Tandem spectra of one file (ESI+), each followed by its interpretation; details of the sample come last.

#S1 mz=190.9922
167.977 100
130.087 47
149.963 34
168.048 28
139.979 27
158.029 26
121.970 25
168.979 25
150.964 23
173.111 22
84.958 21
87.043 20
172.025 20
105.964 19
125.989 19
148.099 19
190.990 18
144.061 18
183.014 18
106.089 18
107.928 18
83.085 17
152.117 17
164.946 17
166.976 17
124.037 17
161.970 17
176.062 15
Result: Unassigned. RT 1.1 min.

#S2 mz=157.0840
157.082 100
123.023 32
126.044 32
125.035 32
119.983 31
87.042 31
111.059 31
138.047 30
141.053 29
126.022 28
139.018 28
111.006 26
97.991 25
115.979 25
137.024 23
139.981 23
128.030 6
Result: The ion is C6H14NaO3+. Another ion of the same compound would help confirm this. Much of the strong signal is not assigned to this ion. RT 1.1 min.

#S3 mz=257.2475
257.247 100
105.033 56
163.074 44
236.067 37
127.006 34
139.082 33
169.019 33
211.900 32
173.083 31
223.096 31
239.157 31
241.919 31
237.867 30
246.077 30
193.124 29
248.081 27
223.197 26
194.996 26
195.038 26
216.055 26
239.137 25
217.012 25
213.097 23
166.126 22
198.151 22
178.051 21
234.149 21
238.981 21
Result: Tentative composition C16H33O2+. A better scan would help confirm this. Much of the strong signal is not assigned to this ion. RT 1.0 min.

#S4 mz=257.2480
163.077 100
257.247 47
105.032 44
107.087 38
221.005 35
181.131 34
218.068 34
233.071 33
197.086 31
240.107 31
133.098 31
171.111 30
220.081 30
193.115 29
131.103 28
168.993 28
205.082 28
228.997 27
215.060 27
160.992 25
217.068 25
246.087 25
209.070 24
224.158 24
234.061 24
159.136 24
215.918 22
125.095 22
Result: Tentative composition C16H33O2+. A better scan would help confirm this. Much of the strong signal is not assigned to this ion. RT 1.2 min.

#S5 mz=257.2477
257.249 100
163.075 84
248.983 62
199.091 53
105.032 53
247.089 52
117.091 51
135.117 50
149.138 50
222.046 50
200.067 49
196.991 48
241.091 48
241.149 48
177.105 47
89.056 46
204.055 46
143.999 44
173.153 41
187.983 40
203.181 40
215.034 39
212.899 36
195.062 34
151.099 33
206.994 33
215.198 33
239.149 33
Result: Tentative composition C16H33O2+. A better scan would help confirm this. Much of the strong signal is not assigned to this ion. RT 1.0 min.

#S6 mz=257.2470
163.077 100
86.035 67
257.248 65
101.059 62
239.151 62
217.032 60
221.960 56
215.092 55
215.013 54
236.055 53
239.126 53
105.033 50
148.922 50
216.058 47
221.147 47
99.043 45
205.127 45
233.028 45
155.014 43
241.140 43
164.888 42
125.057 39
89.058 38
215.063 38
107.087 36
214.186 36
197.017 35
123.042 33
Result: Tentative composition C16H33O2+. A better scan would help confirm this. Much of the strong signal is not assigned to this ion. RT 1.2 min.

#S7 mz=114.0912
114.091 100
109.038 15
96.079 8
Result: The ion is C6H12NO+. A better scan would help confirm this. RT 0.9 min.

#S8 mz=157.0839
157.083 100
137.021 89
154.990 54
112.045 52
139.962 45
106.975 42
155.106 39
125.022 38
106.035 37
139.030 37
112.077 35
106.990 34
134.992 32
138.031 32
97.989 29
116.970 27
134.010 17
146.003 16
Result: Tentative composition C6H14NaO3+. Another ion of the same compound would help confirm this. Much of the strong signal is not assigned to this ion. RT 1.1 min.

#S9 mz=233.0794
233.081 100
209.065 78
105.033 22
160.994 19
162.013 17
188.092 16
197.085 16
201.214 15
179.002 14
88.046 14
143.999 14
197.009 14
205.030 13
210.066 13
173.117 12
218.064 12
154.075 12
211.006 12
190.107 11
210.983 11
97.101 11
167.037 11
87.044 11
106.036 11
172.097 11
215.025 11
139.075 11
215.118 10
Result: Tentative composition C11H14NaO4+. Much of the strong signal is not assigned to this ion. RT 1.2 min.

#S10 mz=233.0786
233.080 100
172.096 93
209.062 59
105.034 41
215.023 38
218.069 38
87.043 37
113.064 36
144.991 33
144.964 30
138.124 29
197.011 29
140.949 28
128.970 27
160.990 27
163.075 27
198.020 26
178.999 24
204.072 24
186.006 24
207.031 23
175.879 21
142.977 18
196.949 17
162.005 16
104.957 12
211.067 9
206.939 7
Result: Tentative composition C11H14NaO4+. Another ion of the same compound would help confirm this. Much of the strong signal is not assigned to this ion. RT 1.2 min.

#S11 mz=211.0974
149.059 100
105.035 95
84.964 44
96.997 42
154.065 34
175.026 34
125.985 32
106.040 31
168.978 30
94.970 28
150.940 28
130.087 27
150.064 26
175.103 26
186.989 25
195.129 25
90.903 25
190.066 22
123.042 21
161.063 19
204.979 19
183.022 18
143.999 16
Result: Tentative composition C11H15O4+. Much of the strong signal is not assigned to this ion. RT 0.9 min.

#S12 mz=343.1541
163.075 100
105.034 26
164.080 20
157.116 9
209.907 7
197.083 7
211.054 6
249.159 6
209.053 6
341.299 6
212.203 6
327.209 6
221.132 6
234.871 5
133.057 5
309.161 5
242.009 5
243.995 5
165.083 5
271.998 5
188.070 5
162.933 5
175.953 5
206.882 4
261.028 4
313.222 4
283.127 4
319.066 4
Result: Tentatively Di(propylene glycol) dibenzoate, CC(COCC(C)OC(=O)c1ccccc1)OC(=O)c1ccccc1 (C20H22O5, [M+H]+). RT 0.8 min.
Peak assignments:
  105.034: C7H5O+
  163.075: C10H11O2+
  221.132: C17H17+
Structure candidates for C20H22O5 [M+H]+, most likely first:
  0.63 Di(propylene glycol) dibenzoate, CC(COCC(C)OC(=O)c1ccccc1)OC(=O)c1ccccc1
  0.08 2-(2-benzoyloxypropoxy)propyl benzoate, CC(COC(=O)c1ccccc1)OCC(C)OC(=O)c1ccccc1
  0.06 3-(3-benzoyloxypropoxy)propyl benzoate, O=C(OCCCOCCCOC(=O)c1ccccc1)c1ccccc1
  0.23 other

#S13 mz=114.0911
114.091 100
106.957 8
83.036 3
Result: Tentative composition C6H12NO+. A better scan would help confirm this. RT 0.9 min.

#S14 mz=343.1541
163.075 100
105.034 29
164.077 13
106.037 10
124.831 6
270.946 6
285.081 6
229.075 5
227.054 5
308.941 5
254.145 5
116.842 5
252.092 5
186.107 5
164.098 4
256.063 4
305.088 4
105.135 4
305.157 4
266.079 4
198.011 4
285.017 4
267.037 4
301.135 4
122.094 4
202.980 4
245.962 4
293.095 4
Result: Tentatively Di(propylene glycol) dibenzoate, CC(COCC(C)OC(=O)c1ccccc1)OC(=O)c1ccccc1 (C20H22O5, [M+H]+). Class: Benzene and substituted derivatives. RT 0.9 min.
Peak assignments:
  105.034: C7H5O+
  163.075: C10H11O2+
Structure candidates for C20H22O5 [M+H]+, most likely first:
  0.63 Di(propylene glycol) dibenzoate, CC(COCC(C)OC(=O)c1ccccc1)OC(=O)c1ccccc1
  0.08 2-(2-benzoyloxypropoxy)propyl benzoate, CC(COC(=O)c1ccccc1)OCC(C)OC(=O)c1ccccc1
  0.07 3-(3-benzoyloxypropoxy)propyl benzoate, O=C(OCCCOCCCOC(=O)c1ccccc1)c1ccccc1
  0.22 other

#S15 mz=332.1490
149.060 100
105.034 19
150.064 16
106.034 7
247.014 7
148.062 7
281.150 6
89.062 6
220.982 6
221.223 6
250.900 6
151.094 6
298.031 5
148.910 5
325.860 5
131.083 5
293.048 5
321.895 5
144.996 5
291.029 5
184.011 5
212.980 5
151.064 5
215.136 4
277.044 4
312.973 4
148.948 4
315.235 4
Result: Tentative composition C18H22NO5+. RT 0.9 min.
Peak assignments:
  105.034: C7H5O+
  148.062: C5H10NO4+
  149.060: C9H9O2+

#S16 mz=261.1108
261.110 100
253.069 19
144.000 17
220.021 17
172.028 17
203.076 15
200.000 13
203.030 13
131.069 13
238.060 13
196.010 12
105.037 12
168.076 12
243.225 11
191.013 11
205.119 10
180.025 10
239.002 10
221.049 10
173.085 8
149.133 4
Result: Tentative composition C13H18NaO4+. Another ion of the same compound would help confirm this. RT 0.9 min.

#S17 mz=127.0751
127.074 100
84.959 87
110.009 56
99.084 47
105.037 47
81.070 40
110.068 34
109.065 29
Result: Tentative composition C7H11O2+. RT 1.1 min.

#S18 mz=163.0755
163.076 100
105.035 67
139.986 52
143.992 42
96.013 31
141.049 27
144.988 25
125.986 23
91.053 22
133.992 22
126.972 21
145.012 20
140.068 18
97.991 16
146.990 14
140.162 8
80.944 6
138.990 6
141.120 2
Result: Tentative composition C10H11O2+. Possibly formed in the source. Much of the strong signal is not assigned to this ion. RT 0.9 min.

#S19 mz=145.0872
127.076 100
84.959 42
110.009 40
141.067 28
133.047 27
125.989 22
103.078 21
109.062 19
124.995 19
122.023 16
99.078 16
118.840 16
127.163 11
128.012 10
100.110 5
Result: Tentative composition C7H13O3+. Another ion of the same compound would help confirm this. RT 1.1 min.

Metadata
Sample origin: Homo sapiens
Mass spectrometer: maXis (Bruker Daltonics maXis series)
Preparation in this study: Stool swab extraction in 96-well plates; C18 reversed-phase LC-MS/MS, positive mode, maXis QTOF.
Material: human stool
Data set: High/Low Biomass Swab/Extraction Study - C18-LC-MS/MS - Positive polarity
Keywords: HighBiomass, LowBiomass
